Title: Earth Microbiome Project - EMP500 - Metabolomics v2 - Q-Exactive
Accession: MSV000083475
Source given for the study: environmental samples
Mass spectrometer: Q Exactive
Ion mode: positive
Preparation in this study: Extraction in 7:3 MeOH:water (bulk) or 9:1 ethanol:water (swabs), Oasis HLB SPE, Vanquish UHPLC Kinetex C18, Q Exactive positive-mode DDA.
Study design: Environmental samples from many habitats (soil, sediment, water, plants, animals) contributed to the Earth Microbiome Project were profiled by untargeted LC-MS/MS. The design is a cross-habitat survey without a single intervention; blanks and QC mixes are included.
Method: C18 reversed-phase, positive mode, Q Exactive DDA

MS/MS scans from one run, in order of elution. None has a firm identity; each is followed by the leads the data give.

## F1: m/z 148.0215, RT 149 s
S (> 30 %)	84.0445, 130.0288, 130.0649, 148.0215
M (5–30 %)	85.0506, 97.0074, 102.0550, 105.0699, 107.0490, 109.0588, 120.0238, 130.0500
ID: No confident formula. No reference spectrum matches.

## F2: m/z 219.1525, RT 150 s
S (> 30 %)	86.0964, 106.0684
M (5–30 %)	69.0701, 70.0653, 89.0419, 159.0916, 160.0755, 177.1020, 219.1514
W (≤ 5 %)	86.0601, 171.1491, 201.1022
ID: Ion C10H23N2OS+, likely [M+H]+ of C10H22N2OS; structure open. Likely class: Carboxylic acids and derivatives. Estimated probability 0.77.
Peak formulas, by exact mass: 69.0701 C5H9+ | 70.0653 C4H8N+ | 86.0964 C5H12N+ | 89.0419 C4H9S+ | 106.0684 C4H12NS+ | 219.1514 C10H23N2OS+ (precursor)

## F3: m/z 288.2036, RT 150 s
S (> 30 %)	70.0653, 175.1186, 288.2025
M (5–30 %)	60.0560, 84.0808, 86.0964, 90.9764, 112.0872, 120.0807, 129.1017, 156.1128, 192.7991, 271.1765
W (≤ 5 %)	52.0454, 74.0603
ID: [M+H]+ of C12H25N5O3; a weak lead is CCC(C)C(NC(=O)C(N)CCCN=C(N)N)C(=O)O or something close to it. Estimated probability 0.65.
Candidates for C12H25N5O3 [M+H]+, with the chance of each: Arginylleucine, CC(C)CC(NC(=O)C(N)CCCNC(=N)N)C(=O)O 0.23 | CCC(C)C(NC(=O)C(N)CCCN=C(N)N)C(=O)O 0.03 | other 0.74
Peak formulas, by exact mass: 70.0653 C4H8N+ | 74.0603 C3H8NO+ | 84.0808 C5H10N+ | 86.0964 C5H12N+ | 112.0872 C5H10N3+ | 120.0807 C8H10N+ | 129.1017 C6H13N2O+ | 156.1128 C7H14N3O+ | 175.1186 C6H15N4O2+ | 271.1765 C12H23N4O3+ | 288.2025 C12H26N5O3+ (precursor)

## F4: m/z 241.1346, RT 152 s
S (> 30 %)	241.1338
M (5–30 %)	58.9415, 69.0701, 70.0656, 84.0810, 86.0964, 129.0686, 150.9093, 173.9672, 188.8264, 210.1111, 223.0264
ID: Best ion formula, uncertain: C10H22N2NaOS+. Another ion of the same compound would help confirm this.

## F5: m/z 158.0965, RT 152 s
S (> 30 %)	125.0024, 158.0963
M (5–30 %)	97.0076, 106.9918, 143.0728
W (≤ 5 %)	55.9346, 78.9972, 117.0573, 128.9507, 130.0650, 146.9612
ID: Composition C11H12N+; not identified further. May be an in-source fragment.

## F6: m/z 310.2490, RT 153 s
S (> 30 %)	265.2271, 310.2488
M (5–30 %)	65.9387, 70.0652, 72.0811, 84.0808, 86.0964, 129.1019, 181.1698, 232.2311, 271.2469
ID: Ion C17H32N3O2+, likely [M+H]+ of C17H31N3O2; structure open. Estimated probability 0.72.
Peak formulas, by exact mass: 70.0652 C4H8N+ | 72.0811 C4H10N+ | 84.0808 C5H10N+ | 86.0964 C5H12N+ | 129.1019 C6H13N2O+ | 181.1698 C11H21N2+ | 265.2271 C16H29N2O+ | 310.2488 C17H32N3O2+ (precursor)

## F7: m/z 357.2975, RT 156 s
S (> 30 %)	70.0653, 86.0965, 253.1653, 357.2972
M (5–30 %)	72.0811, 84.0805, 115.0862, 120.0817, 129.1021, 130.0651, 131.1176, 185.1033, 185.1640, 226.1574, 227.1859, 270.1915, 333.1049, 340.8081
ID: Low-mass fragments fit 131.1176 C6H15N2O+, 130.0651 C9H8N+, 129.1021 C6H13N2O+, 115.0862 C5H11N2O+, 86.0965 C5H12N+, 84.0805 C5H10N+, 72.0811 C4H10N+, 70.0653 C4H8N+. No confident formula. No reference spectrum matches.

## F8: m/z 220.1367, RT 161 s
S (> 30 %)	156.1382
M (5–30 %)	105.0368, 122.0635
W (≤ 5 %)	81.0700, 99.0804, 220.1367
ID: Ion C10H22NO2S+, likely [M+H]+ of C10H21NO2S; structure open. Estimated probability 0.72.
Peak formulas, by exact mass: 81.0700 C6H9+ | 99.0804 C6H11O+ | 105.0368 C4H9OS+ | 122.0635 C4H12NOS+ | 156.1382 C9H18NO+ | 220.1367 C10H22NO2S+ (precursor)

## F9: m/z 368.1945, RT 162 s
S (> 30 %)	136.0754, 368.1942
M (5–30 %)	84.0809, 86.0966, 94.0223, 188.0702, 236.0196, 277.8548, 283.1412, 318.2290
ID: Best ion formula, uncertain: C19H27N3NaO3+. Estimated probability 0.66.
Peak formulas, by exact mass: 84.0809 C5H10N+ | 86.0966 C5H12N+ | 136.0754 C8H10NO+ | 188.0702 C11H10NO2+ | 283.1412 C15H20N2NaO2+ | 368.1942 C19H27N3NaO3+ (precursor)

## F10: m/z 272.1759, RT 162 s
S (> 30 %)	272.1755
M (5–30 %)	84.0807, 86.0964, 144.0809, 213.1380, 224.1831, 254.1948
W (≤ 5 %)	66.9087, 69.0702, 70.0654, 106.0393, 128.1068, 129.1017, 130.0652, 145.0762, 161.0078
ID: Best ion formula, uncertain: C16H22N3O+. May be an in-source fragment. Estimated probability 0.76.
Peak formulas, by exact mass: 69.0702 C5H9+ | 70.0654 C4H8N+ | 84.0807 C5H10N+ | 86.0964 C5H12N+ | 106.0393 C5H4N3+ | 128.1068 C7H14NO+ | 129.1017 C6H13N2O+ | 130.0652 C9H8N+ | 144.0809 C10H10N+ | 145.0762 C9H9N2+ | 213.1380 C14H17N2+ | 272.1755 C16H22N3O+ (precursor)

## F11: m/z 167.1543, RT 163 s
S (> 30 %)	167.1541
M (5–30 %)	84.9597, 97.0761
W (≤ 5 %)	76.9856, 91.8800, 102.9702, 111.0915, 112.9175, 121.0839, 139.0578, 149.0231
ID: Best ion formula, uncertain: C10H19N2+.

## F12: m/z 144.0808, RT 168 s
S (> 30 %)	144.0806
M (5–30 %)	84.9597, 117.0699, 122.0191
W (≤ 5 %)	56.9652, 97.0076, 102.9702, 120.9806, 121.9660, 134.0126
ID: Best ion formula, uncertain: C10H10N+. May be an in-source fragment.

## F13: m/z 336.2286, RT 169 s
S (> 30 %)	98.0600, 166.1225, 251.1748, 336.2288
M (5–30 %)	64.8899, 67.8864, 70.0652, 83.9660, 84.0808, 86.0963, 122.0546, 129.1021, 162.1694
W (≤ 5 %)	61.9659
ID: Best ion formula, uncertain: C18H30N3O3+. Estimated probability 0.64.
Candidates for C18H29N3O3 [M+H]+, with the chance of each: 1-[3,5-bis(2-oxopyrrolidin-1-yl)hexyl]pyrrolidin-2-one, CC(CC(CCN1CCCC1=O)N1CCCC1=O)N1CCCC1=O 0.16 | other 0.84
Peak formulas, by exact mass: 70.0652 C4H8N+ | 84.0808 C5H10N+ | 86.0963 C5H12N+ | 98.0600 C5H8NO+ | 129.1021 C6H13N2O+ | 166.1225 C10H16NO+ | 251.1748 C14H23N2O2+ | 336.2288 C18H30N3O3+ (precursor)

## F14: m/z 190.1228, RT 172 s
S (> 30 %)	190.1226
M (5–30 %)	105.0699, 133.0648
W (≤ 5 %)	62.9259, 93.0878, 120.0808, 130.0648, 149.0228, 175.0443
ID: Ion C12H16NO+, likely [M+H]+ of C12H15NO; structure open. Estimated probability 0.87.
Candidates for C12H17NO2 [M+H-H2O]+, with the chance of each: 3-hydroxybutyroyl phenethylamine, CC(O)CC(=O)NCCc1ccccc1 0.12 | other 0.88
Peak formulas, by exact mass: 105.0699 C8H9+ | 120.0808 C8H10N+ | 130.0648 C9H8N+ | 133.0648 C9H9O+ | 190.1226 C12H16NO+ (precursor)

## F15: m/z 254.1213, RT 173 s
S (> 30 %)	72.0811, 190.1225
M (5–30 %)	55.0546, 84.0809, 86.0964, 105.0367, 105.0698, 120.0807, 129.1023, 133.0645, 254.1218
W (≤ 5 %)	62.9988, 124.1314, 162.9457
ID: Best ion formula, uncertain: C8H17N5NaO3+. Another ion of the same compound would help confirm this.

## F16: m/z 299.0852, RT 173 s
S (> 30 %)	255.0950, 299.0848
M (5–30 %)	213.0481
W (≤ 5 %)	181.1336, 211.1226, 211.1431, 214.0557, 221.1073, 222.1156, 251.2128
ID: Best ion formula, uncertain: C16H15N2O2S+. Estimated probability 0.72.
Peak formulas, by exact mass: 211.1226 C14H15N2+ | 213.0481 C12H9N2S+ | 255.0950 C15H15N2S+ | 299.0848 C16H15N2O2S+ (precursor)

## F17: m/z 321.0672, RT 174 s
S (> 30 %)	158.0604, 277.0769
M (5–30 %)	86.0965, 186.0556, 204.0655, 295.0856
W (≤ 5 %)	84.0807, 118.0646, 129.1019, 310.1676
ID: Best ion formula, uncertain: C16H14N2NaO2S+. Another ion of the same compound would help confirm this. Estimated probability 0.71.
Peak formulas, by exact mass: 186.0556 C11H8NO2+ | 277.0769 C15H14N2NaS+

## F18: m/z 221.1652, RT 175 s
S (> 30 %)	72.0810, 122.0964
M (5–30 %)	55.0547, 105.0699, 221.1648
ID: [M+H]+ of C13H20N2O; best candidate, uncertain: 2-amino-3-methyl-N-(2-phenylethyl)butanamide, CC(C)C(N)C(=O)NCCc1ccccc1. Likely class: Carboxylic acids and derivatives. This scan alone may not settle the call. Estimated probability 0.61.
Candidates for C13H20N2O [M+H]+, with the chance of each: 2-amino-3-methyl-N-(2-phenylethyl)butanamide, CC(C)C(N)C(=O)NCCc1ccccc1 0.61 | other 0.39
Peak formulas, by exact mass: 55.0547 C4H7+ | 72.0810 C4H10N+ | 105.0699 C8H9+ | 122.0964 C8H12N+ | 221.1648 C13H21N2O+ (precursor)

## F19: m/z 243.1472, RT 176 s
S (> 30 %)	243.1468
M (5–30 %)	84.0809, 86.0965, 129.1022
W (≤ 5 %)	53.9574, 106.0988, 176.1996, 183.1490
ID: Best ion formula, uncertain: C13H20N2NaO+. Another ion of the same compound would help confirm this. Estimated probability 0.64.
Peak formulas, by exact mass: 84.0809 C5H10N+ | 86.0965 C5H12N+ | 129.1022 C6H13N2O+ | 183.1490 C10H19N2O+ | 243.1468 C13H20N2NaO+ (precursor)

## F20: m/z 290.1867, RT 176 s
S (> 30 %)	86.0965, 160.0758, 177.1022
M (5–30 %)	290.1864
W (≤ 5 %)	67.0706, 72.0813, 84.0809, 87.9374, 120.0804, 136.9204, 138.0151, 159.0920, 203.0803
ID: Ion C16H24N3O2+, likely [M+H]+ of C16H23N3O2; structure open. Estimated probability 0.78.
Peak formulas, by exact mass: 84.0809 C5H10N+ | 86.0965 C5H12N+ | 160.0758 C10H10NO+ | 177.1022 C10H13N2O+ | 290.1864 C16H24N3O2+ (precursor)

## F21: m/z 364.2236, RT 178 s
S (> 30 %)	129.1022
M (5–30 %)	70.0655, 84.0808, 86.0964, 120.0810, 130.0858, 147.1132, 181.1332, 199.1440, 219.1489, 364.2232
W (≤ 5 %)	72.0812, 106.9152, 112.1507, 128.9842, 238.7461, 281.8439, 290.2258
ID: Best ion formula, uncertain: C19H30N3O4+. Estimated probability 0.78.
Peak formulas, by exact mass: 70.0655 C4H8N+ | 72.0812 C4H10N+ | 84.0808 C5H10N+ | 86.0964 C5H12N+ | 120.0810 C8H10N+ | 129.1022 C6H13N2O+ | 130.0858 C6H12NO2+ | 147.1132 C6H15N2O2+ | 181.1332 C10H17N2O+ | 199.1440 C10H19N2O2+ | 219.1489 C13H19N2O+ | 364.2232 C19H30N3O4+ (precursor)

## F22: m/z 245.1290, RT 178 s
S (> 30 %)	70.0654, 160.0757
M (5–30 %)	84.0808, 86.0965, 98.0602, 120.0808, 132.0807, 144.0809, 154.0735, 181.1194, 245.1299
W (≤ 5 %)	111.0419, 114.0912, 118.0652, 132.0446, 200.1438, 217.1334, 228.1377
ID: Ion C14H17N2O2+, likely [M+H]+ of C14H16N2O2; structure open. Estimated probability 0.78.
Peak formulas, by exact mass: 70.0654 C4H8N+ | 84.0808 C5H10N+ | 86.0965 C5H12N+ | 98.0602 C5H8NO+ | 120.0808 C8H10N+ | 132.0446 C8H6NO+ | 132.0807 C9H10N+ | 144.0809 C10H10N+ | 160.0757 C10H10NO+ | 245.1299 C14H17N2O2+ (precursor)

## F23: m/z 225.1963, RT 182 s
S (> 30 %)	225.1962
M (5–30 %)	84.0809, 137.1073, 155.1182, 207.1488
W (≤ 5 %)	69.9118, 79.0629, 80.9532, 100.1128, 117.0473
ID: Best ion formula, uncertain: C13H25N2O+.

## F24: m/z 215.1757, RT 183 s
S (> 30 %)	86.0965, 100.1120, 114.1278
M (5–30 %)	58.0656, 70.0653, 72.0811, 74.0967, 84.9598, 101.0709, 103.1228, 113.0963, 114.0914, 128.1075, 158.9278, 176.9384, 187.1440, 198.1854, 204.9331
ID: Mass differences fit C2H4 to 187.1440. Formula candidates: C11H23N2O2+ (78% of fragment height). Assuming C11H23N2O2+: main product ions: 187.1440 C9H19N2O2+, 128.1075 C7H14NO+, 114.1278 C7H16N+, 114.0914 C6H12NO+, 113.0963 C7H13O+, 103.1228 C5H15N2+, 101.0709 C4H9N2O+, 100.1120 C6H14N+, 86.0965 C5H12N+, 74.0967 C4H12N+, 72.0811 C4H10N+, 70.0653 C4H8N+, 58.0656 C3H8N+. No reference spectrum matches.

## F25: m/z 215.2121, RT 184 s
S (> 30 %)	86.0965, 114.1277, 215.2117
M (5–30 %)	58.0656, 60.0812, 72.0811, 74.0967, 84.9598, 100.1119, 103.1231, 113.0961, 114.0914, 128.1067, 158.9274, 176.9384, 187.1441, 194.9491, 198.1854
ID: Ion C12H27N2O+, likely [M+H]+ of C12H26N2O; structure open. Estimated probability 0.80.
Peak formulas, by exact mass: 58.0656 C3H8N+ | 60.0812 C3H10N+ | 72.0811 C4H10N+ | 74.0967 C4H12N+ | 86.0965 C5H12N+ | 100.1119 C6H14N+ | 103.1231 C5H15N2+ | 113.0961 C7H13O+ | 114.0914 C6H12NO+ | 114.1277 C7H16N+ | 128.1067 C7H14NO+ | 198.1854 C12H24NO+ | 215.2117 C12H27N2O+ (precursor)
